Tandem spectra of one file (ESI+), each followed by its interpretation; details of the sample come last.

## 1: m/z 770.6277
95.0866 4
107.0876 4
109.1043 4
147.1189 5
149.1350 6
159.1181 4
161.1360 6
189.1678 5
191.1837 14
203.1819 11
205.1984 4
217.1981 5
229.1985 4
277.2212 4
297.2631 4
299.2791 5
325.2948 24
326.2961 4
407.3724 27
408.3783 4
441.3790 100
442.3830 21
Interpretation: Tentative composition C48H84NO6+. Confidence 0.56. It comes off at 18.9 min.
Peaks:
  95.0866: C7H11+

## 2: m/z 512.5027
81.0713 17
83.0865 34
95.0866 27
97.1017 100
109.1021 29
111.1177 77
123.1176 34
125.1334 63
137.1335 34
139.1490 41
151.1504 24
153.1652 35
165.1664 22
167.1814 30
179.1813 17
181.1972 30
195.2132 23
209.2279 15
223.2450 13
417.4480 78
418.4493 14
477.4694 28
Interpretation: Tentative composition C32H66NO3+. A better scan would help confirm this. Confidence 0.77. It comes off at 19.1 min.
Peaks:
  81.0713: C6H9+
  83.0865: C6H11+
  95.0866: C7H11+
  97.1017: C7H13+
  109.1021: C8H13+
  111.1177: C8H15+
  125.1334: C9H17+
  137.1335: C10H17+
  139.1490: C10H19+
  153.1652: C11H21+
  209.2279: C15H29+
  417.4480: C30H57+ (loss of C2H9NO3)
  477.4694: C32H61O2+ (loss of H2O + NH3)

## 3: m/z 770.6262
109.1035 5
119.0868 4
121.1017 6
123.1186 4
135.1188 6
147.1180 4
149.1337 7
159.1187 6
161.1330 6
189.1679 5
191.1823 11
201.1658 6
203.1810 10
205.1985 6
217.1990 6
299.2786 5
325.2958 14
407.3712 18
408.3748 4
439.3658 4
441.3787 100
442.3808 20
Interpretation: Tentative composition C48H84NO6+. Confidence 0.56. It comes off at 19.0 min.
Peaks:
  119.0868: C9H11+
  203.1810: C15H23+
  407.3712: C30H47+

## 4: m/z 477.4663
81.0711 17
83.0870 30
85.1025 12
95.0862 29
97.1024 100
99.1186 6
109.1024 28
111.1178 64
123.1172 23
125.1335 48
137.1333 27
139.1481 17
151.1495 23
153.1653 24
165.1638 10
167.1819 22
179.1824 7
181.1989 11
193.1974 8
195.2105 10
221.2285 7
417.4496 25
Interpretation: Ranked ion formulas (unconfirmed): C32H61O2+ (score 0.73, explains 86%). Under C32H61O2+: fragment formulas: 417.4496 C30H57+, 221.2285 C16H29+, 195.2105 C14H27+, 165.1638 C12H21+, 153.1653 C11H21+, 151.1495 C11H19+, 139.1481 C10H19+, 137.1333 C10H17+, 125.1335 C9H17+, 111.1178 C8H15+, 109.1024 C8H13+, 97.1024 C7H13+, 95.0862 C7H11+, 85.1025 C6H13+, 83.0870 C6H11+, 81.0711 C6H9+. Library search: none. It comes off at 19.1 min.

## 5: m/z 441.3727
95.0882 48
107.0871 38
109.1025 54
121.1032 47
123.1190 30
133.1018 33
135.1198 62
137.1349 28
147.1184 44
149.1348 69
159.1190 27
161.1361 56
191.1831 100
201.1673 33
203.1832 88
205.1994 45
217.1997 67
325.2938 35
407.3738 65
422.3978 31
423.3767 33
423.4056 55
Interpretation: By mass alone: 109.1025 C8H13+, 107.0871 C8H11+. Formula: undetermined. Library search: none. It comes off at 18.9 min.

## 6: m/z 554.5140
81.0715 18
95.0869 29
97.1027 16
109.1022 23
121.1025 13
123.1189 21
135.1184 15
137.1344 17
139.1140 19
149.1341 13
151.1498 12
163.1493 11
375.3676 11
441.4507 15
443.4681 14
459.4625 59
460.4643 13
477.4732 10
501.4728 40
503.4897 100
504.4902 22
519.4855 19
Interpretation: Ion formula C34H68NO4+; adduct and structure open. It comes off at 19.0 min.

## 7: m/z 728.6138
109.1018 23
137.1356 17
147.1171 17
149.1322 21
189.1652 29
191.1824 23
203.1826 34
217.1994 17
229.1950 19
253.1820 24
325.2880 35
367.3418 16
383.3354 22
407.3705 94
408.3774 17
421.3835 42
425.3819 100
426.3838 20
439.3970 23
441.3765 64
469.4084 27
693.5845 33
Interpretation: Tentative composition C46H82NO5+. A better scan would help confirm this. Confidence 0.73. It comes off at 19.1 min.
Peaks:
  109.1018: C8H13+
  189.1652: C14H21+
  229.1950: C17H25+
  325.2880: C24H37+
  407.3705: C30H47+
  421.3835: C31H49+
  425.3819: C30H49O+
  439.3970: C31H51O+
  441.3765: C30H49O2+
  469.4084: C32H53O2+
  693.5845: C46H77O4+ (loss of H2O + NH3)

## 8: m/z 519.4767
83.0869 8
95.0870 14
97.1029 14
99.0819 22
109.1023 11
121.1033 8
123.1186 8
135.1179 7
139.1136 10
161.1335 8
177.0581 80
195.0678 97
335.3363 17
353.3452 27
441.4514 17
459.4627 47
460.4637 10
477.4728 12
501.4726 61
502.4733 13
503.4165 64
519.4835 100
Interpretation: By mass alone: 109.1023 C8H13+, 99.0819 C6H11O+, 95.0870 C7H11+, 83.0869 C6H11+. Formula: undetermined. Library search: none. It comes off at 19.0 min.

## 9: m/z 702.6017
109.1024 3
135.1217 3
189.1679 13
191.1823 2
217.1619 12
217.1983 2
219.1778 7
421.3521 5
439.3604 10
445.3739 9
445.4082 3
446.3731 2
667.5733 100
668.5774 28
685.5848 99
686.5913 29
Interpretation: Ion formula C44H80NO5+; adduct and structure open. A better scan would help confirm this. It comes off at 19.0 min.

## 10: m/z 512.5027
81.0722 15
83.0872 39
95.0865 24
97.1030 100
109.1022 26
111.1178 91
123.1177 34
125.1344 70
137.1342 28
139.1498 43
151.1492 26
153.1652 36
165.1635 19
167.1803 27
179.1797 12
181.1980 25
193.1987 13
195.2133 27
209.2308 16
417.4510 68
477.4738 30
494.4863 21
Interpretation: Tentative composition C32H66NO3+. A better scan would help confirm this. It comes off at 19.1 min.

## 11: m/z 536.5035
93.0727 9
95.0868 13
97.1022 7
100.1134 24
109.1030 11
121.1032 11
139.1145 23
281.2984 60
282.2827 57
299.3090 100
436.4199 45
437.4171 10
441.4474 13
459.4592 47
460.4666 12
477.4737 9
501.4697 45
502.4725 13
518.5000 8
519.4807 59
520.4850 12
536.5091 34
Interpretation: Ion formula C34H66NO3+; adduct and structure open. Another ion of the same compound would help confirm this. Some main peaks are unassigned, so the spectrum may be mixed. It comes off at 19.0 min.

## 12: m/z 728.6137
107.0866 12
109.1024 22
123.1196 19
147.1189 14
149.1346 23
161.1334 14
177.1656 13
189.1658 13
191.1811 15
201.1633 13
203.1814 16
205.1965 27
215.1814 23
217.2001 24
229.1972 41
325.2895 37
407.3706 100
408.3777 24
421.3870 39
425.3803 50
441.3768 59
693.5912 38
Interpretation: Tentative composition C46H82NO5+. A better scan would help confirm this. Confidence 0.68. It comes off at 19.1 min.
Peaks:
  107.0866: C8H11+
  109.1024: C8H13+
  191.1811: C14H23+
  201.1633: C15H21+
  203.1814: C15H23+
  205.1965: C15H25+
  215.1814: C16H23+
  229.1972: C17H25+
  325.2895: C24H37+
  407.3706: C30H47+
  421.3870: C31H49+
  425.3803: C30H49O+
  441.3768: C30H49O2+

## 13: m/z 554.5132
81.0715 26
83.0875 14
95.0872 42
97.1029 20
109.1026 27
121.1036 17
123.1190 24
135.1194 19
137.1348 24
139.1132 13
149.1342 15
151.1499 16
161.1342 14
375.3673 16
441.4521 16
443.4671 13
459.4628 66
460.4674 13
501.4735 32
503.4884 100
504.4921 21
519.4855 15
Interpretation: Ion formula C34H68NO4+; adduct and structure open. It comes off at 18.9 min.

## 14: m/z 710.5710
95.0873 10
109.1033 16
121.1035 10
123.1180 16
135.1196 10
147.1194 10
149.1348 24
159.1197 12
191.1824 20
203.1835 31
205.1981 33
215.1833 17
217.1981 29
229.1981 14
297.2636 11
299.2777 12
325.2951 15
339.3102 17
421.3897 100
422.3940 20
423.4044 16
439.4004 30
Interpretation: Formula: undetermined. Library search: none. It comes off at 18.9 min.

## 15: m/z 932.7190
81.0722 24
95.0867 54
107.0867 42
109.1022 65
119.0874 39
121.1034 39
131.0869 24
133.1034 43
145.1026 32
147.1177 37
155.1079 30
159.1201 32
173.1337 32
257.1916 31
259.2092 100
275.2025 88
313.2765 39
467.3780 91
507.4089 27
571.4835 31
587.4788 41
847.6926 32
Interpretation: By mass alone: 155.1079 C9H15O2+, 109.1022 C8H13+, 107.0867 C8H11+, 95.0867 C7H11+. Formula: undetermined. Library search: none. It comes off at 19.0 min.

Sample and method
Source given for the study: eudicotyledons
MS platform: Maxis II q-TOF
Study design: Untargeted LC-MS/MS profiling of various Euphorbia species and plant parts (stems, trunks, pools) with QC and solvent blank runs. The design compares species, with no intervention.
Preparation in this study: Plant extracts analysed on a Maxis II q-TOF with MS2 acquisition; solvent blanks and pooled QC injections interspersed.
Dataset: Various plant parts
Tags: Euphorbia, LC-MS
